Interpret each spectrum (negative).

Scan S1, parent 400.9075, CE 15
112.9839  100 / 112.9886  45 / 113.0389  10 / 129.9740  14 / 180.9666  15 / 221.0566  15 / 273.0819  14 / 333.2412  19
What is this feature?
Likely inorganic or metal-containing ion. A better scan would help confirm this. tR 13.2 min.

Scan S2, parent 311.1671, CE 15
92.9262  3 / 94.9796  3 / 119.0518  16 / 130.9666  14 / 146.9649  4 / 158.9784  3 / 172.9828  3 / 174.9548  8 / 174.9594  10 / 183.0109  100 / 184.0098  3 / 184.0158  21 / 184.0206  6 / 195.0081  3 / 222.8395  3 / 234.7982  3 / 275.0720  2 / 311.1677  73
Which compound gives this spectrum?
C17H27O3S-; most likely C17H28O3S as [M-H]-. No structure assigned. Class: Benzene and substituted derivatives. tR 13.5 min.
Peak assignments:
  311.1677 precursor
  183.0109 C8H7O3S-

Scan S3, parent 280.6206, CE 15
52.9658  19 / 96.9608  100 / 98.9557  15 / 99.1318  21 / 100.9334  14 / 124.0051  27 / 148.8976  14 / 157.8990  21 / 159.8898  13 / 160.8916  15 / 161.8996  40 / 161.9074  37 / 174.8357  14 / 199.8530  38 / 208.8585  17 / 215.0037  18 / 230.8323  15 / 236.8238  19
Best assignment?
Likely multiply charged ion. This ion alone may not settle the call. The spectrum may be mixed. tR 13.5 min.

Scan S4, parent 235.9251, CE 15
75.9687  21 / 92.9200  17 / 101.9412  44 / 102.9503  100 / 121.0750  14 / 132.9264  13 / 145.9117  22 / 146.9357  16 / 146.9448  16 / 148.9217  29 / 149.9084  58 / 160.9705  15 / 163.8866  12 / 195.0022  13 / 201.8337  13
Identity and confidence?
Likely inorganic or metal-containing ion. A better scan would help confirm this. tR 13.7 min.

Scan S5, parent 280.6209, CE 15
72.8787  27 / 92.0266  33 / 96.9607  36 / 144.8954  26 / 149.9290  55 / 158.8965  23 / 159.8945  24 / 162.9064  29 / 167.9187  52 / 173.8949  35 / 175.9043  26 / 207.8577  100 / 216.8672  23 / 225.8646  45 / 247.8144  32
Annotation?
Likely multiply charged ion. This ion alone may not settle the call. tR 13.8 min.

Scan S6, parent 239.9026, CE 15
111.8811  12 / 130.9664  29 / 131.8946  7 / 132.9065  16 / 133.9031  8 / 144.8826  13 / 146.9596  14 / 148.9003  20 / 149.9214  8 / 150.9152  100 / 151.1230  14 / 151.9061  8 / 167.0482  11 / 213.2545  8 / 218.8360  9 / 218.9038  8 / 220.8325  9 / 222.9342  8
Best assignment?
Likely inorganic or metal-containing ion. A better scan would help confirm this. tR 13.8 min.

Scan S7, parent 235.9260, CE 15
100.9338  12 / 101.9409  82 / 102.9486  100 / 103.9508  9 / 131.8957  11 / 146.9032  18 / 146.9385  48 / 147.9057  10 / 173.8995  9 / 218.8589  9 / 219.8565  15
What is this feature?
Likely inorganic or metal-containing ion. tR 13.9 min.

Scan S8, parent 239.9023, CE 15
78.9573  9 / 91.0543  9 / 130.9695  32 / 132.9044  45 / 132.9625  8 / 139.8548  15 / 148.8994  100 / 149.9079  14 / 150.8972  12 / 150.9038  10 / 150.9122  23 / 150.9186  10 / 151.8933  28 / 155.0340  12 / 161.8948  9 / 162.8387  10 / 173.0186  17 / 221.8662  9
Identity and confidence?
Likely inorganic or metal-containing ion. A better scan would help confirm this. tR 13.9 min.

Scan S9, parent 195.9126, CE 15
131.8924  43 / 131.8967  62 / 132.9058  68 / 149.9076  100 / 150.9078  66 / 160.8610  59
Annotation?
Likely inorganic or metal-containing ion. tR 14.0 min.

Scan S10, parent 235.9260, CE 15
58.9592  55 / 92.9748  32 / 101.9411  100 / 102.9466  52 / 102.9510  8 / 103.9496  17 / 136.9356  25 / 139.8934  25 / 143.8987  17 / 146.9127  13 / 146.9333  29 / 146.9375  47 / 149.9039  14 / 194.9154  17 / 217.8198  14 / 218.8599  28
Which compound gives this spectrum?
Likely inorganic or metal-containing ion. A better scan would help confirm this. tR 14.0 min.

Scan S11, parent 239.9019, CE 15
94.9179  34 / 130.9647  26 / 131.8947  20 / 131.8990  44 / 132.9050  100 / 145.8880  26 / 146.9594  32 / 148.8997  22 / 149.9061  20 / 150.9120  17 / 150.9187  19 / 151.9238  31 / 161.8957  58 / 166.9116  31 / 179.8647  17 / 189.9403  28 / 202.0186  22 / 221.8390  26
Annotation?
Likely inorganic or metal-containing ion. A better scan would help confirm this. tR 14.1 min.

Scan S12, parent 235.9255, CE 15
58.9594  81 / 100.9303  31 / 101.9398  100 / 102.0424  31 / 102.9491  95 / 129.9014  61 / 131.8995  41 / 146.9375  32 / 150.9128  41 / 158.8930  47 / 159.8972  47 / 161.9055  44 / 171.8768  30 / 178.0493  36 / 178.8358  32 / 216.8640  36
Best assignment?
Likely inorganic or metal-containing ion. A better scan would help confirm this. tR 14.2 min.

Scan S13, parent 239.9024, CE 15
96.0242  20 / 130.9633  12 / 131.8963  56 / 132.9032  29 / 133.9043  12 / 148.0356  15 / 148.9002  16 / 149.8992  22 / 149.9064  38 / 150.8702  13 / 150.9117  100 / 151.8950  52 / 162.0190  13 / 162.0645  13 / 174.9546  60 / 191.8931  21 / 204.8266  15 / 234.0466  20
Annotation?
Likely inorganic or metal-containing ion. A better scan would help confirm this. tR 14.2 min.

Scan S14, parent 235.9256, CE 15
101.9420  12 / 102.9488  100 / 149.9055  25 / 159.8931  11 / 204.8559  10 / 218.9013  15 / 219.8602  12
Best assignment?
Likely inorganic or metal-containing ion. tR 14.3 min.

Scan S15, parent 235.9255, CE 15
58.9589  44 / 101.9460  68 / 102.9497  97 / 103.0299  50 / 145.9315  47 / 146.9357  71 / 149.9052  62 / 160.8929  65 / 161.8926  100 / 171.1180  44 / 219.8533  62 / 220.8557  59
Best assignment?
Likely inorganic or metal-containing ion. A better scan would help confirm this. tR 14.4 min.

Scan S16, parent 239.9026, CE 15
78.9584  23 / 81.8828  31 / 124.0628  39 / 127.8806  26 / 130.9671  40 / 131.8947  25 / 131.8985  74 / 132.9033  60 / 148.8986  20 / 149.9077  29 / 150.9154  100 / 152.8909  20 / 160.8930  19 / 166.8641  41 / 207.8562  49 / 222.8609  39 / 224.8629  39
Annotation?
Likely inorganic or metal-containing ion. A better scan would help confirm this. tR 14.5 min.

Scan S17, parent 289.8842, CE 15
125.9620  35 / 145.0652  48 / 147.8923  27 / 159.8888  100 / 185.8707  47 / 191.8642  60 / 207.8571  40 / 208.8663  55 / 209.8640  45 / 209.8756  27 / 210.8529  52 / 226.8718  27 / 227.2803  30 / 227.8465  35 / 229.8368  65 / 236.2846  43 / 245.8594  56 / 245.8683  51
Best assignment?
Likely inorganic or metal-containing ion. A better scan would help confirm this. tR 14.6 min.

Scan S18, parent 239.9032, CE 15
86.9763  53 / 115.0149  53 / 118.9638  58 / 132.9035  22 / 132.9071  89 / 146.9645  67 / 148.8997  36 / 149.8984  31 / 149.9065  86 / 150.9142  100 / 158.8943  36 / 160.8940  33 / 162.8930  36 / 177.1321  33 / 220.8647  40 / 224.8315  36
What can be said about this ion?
Likely inorganic or metal-containing ion. A better scan would help confirm this. tR 14.6 min.

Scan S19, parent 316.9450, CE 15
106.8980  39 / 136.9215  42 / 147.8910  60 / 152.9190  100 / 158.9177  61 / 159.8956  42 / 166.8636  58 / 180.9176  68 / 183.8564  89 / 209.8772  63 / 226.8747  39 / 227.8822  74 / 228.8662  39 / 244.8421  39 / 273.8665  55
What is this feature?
Likely inorganic or metal-containing ion. A better scan would help confirm this. tR 14.6 min.

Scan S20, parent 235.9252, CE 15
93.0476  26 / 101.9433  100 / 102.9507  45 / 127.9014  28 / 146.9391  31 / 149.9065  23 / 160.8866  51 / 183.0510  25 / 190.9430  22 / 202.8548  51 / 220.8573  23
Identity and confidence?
Likely inorganic or metal-containing ion. A better scan would help confirm this. tR 14.7 min.

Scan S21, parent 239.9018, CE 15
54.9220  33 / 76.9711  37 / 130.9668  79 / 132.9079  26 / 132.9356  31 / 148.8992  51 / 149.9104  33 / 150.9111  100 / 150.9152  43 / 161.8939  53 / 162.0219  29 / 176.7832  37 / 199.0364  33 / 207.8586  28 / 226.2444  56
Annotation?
Likely inorganic or metal-containing ion. A better scan would help confirm this. tR 14.7 min.

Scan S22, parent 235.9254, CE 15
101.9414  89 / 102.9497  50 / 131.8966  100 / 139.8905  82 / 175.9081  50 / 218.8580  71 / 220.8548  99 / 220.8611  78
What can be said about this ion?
Likely inorganic or metal-containing ion. A better scan would help confirm this. tR 14.8 min.

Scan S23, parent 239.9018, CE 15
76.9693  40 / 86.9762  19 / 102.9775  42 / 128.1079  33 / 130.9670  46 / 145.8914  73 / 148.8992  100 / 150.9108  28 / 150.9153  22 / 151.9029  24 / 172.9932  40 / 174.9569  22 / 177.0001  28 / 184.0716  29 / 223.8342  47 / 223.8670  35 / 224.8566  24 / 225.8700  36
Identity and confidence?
Likely inorganic or metal-containing ion. A better scan would help confirm this. tR 14.9 min.

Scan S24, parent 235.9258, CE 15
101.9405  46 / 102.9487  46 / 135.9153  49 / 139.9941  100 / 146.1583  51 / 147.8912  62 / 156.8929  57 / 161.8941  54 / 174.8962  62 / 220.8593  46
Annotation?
Likely inorganic or metal-containing ion. A better scan would help confirm this. tR 15.0 min.

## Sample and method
MS platform: Waters SYNAPT G2-S
